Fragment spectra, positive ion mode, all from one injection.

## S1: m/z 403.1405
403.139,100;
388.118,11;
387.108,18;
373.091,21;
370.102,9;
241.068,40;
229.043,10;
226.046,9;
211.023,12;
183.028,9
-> Ion formula C21H23O8+; adduct and structure open. This scan alone may not settle the call. Elutes at 307 s.

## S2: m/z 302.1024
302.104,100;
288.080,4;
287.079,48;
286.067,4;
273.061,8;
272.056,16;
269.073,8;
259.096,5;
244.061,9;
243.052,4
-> Ion formula C16H16NO5+; adduct and structure open. This scan alone may not settle the call. (p = 0.97). Elutes at 297 s.
Candidates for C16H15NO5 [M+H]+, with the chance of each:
Citrusinine I, COc1cc(O)c2c(=O)c3cccc(O)c3n(C)c2c1OC (0.22)
Citpressine I, COc1cc(O)c2c(=O)c3ccc(O)c(OC)c3n(C)c2c1 (0.09)
3-hydroxy-1,5,6-trimethoxy-10H-acridin-9-one, COc1ccc2c(=O)c3c(OC)cc(O)cc3[nH]c2c1OC (0.09)
grandisine I, COc1cc(O)c2c(=O)c3ccc(OC)c(O)c3n(C)c2c1 (0.05)
1,5-dihydroxy-2,3-dimethoxy-10-methyl-9-acridone, COc1cc2c(c(O)c1OC)c(=O)c1cccc(O)c1n2C (0.05)
something else (0.50)

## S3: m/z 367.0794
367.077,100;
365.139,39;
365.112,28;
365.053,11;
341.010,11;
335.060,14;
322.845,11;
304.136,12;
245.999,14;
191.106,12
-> Ion formula C18H16NaO7+; adduct and structure open. Another ion of the same compound would help confirm this. Some main peaks are unassigned, so the spectrum may be mixed. Elutes at 296 s.

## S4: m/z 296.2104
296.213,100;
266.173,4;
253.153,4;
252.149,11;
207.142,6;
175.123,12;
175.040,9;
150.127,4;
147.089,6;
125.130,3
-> Small ions: 150.127 C10H16N+. No formula scored well. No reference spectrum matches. Elutes at 289 s.

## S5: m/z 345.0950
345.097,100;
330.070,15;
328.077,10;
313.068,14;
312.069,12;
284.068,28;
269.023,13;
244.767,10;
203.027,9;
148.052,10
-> Neutral losses: CH4O to 313.068. No formula scored well. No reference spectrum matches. Elutes at 302 s.

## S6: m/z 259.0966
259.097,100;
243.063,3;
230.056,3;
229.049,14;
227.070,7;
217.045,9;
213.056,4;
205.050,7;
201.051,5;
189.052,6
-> Neutral losses: CH4O to 227.070, C2H6O to 213.056. Ion formula C15H15O4+; adduct and structure open. This scan alone may not settle the call. Elutes at 289 s.

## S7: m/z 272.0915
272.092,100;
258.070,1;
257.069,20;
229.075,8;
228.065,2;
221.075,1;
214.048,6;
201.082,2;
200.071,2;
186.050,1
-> Ion formula C15H14NO4+; adduct and structure open. This scan alone may not settle the call. (p = 0.97). Elutes at 301 s.

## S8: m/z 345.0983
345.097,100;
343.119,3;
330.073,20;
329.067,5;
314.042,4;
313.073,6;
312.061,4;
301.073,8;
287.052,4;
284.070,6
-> Neutral losses: CH4O to 313.073. C18H17O7+; most likely C18H16O7 as [M+H]+. No structure assigned. Elutes at 306 s.

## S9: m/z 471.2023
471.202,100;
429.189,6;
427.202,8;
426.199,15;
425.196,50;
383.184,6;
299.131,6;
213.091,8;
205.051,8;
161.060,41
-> Neutral losses: CH2O2 to 425.196. Tentatively Limonin, CC1(C)OC2CC(=O)OCC23C1CC(=O)C1(C)C3CCC2(C)C(c3ccoc3)OC(=O)C3OC321 (C26H30O8, [M+H]+). (p = 0.57). Elutes at 293 s.
Candidates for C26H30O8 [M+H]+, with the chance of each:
Limonin, CC1(C)OC2CC(=O)OCC23C1CC(=O)C1(C)C3CCC2(C)C(c3ccoc3)OC(=O)C3OC321 (0.57)
CC1(C)OC2CC(=O)OCC23C1CC(=O)C1(C)C3CCC2(C)C(c3ccco3)OC(=O)C3OC321 (0.06)
CC1(O)CC2CC(=O)OCC23C1CC(=O)C1(C)C3CCC2(C)C(c3ccoc3)OC(=O)C3OC321 (0.05)
CC1(C)OC2CCC(=O)OC23C1CC(=O)C1(C)C3CCC2(C)C(c3ccoc3)OC(=O)C3OC321 (0.04)
something else (0.28)

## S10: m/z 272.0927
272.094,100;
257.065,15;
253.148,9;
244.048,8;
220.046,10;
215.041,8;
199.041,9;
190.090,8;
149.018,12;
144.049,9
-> Best ion formula, uncertain: C15H14NO4+. This scan alone may not settle the call. Elutes at 306 s.

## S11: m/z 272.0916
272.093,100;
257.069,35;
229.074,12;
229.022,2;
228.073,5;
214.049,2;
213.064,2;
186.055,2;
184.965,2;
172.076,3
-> Ion formula C15H14NO4+; adduct and structure open. This scan alone may not settle the call. (p = 0.97). Elutes at 302 s.

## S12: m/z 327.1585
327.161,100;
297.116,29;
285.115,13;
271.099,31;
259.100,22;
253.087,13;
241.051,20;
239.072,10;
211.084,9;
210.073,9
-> Best ion formula, uncertain: C20H23O4+. This scan alone may not settle the call. Elutes at 308 s.

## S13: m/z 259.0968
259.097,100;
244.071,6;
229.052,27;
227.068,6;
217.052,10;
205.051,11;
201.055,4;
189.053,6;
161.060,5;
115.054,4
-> Ion formula C15H15O4+; adduct and structure open. This scan alone may not settle the call. Elutes at 290 s.

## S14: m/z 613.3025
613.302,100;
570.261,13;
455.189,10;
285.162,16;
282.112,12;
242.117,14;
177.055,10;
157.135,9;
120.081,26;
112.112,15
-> C35H41N4O6+; most likely C35H40N4O6 as [M+H]+. No structure assigned. This scan alone may not settle the call. (p = 0.73). Elutes at 295 s.

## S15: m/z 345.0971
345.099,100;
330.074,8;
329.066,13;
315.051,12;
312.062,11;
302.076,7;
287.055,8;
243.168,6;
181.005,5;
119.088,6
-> C18H17O7+; most likely C18H16O7 as [M+H]+. No structure assigned. Elutes at 308 s.

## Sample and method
Species: Citrus sinensis
Instrument: maXis 4G
Preparation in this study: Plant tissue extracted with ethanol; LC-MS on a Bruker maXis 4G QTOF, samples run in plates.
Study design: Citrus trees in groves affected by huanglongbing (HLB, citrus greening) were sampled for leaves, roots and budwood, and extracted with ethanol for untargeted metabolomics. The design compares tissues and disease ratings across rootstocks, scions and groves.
Sample metadata: material: Budwood; genotype: rootstock: Swingle; strain: Valencia; hlb disease rating: 4; health: Sick
Title: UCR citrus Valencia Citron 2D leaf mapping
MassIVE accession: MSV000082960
